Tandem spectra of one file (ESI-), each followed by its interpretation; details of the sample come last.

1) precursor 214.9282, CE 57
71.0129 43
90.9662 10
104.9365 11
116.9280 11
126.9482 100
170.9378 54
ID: Reads as inorganic or metal-containing ion. It comes off at 0.6 min.

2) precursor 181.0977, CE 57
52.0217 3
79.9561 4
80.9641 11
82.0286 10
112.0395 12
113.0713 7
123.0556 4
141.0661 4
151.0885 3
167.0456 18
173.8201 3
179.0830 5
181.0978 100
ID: Ion formula probably C9H13N2O2-. Possibly formed in the source. It comes off at 1.1 min.

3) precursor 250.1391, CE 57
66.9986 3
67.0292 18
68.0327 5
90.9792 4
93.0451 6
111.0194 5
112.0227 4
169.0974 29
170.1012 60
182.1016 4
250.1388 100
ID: Composition C12H17N4O2-; not identified further. What was isolated is the M+1 isotope of that ion. It comes off at 2.0 min.

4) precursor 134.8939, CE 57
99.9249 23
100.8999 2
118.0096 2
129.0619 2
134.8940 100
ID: Reads as inorganic or metal-containing ion. It comes off at 2.2 min.

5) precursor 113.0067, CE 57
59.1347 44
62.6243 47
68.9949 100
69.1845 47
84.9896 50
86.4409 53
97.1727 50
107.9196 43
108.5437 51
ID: Ion formula probably C5H5OS-. Some main peaks are unassigned, so the spectrum may be mixed. The spectrum may be mixed. It comes off at 2.5 min.

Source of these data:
Instrument: Thermo Q Exactive HF hybrid Orbitrap
Study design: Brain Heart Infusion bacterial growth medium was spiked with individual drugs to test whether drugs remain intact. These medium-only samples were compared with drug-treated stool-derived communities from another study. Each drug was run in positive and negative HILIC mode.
Sample: run type: medium control; material: bacterial growth medium; medium: Brain Heart Infusion; dose: 20 µM; treatment: Carbinoxaminemaleate
Project: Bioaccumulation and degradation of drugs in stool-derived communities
